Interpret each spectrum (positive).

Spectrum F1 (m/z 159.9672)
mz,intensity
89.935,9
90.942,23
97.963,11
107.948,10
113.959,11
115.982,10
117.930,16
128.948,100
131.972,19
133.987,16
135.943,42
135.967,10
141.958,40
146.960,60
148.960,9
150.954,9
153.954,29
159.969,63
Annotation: Likely inorganic or metal-containing ion. Elutes at 7.6 min.

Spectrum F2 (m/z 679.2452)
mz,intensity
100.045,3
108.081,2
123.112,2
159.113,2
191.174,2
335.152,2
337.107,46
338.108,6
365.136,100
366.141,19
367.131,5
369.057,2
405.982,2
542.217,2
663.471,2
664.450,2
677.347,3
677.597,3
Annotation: No formula scored well. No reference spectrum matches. Elutes at 7.3 min.

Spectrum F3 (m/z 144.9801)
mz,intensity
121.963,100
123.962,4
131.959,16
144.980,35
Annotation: Likely inorganic or metal-containing ion. This scan alone may not settle the call. Elutes at 7.5 min.

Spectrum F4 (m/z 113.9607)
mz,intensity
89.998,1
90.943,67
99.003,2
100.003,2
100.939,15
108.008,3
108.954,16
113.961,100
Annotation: Likely inorganic or metal-containing ion. Elutes at 7.5 min.

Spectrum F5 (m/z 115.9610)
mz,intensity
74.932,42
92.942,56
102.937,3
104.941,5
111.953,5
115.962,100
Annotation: Likely inorganic or metal-containing ion. Elutes at 7.5 min.

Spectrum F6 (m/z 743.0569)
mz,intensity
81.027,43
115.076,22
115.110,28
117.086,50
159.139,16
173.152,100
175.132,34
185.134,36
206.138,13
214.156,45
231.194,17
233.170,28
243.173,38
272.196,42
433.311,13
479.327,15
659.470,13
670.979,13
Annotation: By mass alone: 159.139 C9H19O2+, 115.076 C6H11O2+. No formula scored well. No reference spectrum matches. Elutes at 7.2 min.

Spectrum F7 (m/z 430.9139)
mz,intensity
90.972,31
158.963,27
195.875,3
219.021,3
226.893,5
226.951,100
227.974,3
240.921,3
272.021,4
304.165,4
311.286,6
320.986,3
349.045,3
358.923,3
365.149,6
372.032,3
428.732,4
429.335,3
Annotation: Likely inorganic or metal-containing ion. Elutes at 7.5 min.

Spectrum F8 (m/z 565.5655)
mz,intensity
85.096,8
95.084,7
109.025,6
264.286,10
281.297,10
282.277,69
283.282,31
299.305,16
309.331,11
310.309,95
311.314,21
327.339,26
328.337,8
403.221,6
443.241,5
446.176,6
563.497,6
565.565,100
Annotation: Best ion formula, uncertain: C36H73N2O2+. Elutes at 7.3 min.
Chance of each structure for C36H72N2O2 [M+H]+: N-[4-(hexadecanoylamino)butyl]hexadecanamide, CCCCCCCCCCCCCCCC(=O)NCCCCNC(=O)CCCCCCCCCCCCCCC 0.21; N-[2-(hexadecanoylamino)ethyl]octadecanamide, CCCCCCCCCCCCCCCCCC(=O)NCCNC(=O)CCCCCCCCCCCCCCC 0.14; none of these 0.65
Peaks: 565.565 = precursor; 327.339 = C20H43N2O+; 310.309 = C20H40NO+; 299.305 = C18H39N2O+; 282.277 = C18H36NO+; 281.297 = C18H37N2+; 95.084 = C7H11+

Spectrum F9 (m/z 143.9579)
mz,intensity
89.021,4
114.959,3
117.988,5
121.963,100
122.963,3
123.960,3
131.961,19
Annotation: Likely inorganic or metal-containing ion. Elutes at 7.3 min.

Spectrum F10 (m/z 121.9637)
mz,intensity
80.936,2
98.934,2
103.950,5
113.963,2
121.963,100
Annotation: Likely inorganic or metal-containing ion. Elutes at 7.5 min.

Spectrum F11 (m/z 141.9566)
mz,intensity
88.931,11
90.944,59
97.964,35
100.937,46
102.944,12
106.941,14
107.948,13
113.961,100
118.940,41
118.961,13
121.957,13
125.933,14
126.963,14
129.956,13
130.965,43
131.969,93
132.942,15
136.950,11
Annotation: Likely inorganic or metal-containing ion. Elutes at 7.5 min.

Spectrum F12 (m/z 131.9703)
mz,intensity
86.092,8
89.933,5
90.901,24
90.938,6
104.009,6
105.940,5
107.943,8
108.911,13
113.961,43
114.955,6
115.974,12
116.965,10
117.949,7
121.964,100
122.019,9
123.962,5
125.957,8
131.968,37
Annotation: Likely inorganic or metal-containing ion. This scan alone may not settle the call. Elutes at 7.5 min.

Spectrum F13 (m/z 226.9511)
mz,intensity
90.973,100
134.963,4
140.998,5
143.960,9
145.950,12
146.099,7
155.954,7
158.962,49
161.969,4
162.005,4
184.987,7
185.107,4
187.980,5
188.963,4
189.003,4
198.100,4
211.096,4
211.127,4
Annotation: Likely inorganic or metal-containing ion. Elutes at 7.5 min.

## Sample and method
Source: Homo sapiens
Instrument: maXis
Study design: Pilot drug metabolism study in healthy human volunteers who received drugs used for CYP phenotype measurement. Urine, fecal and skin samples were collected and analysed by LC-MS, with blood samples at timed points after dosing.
Sample: clinical group: healthy; material: skin
Study: DrugMetabolism
Tags: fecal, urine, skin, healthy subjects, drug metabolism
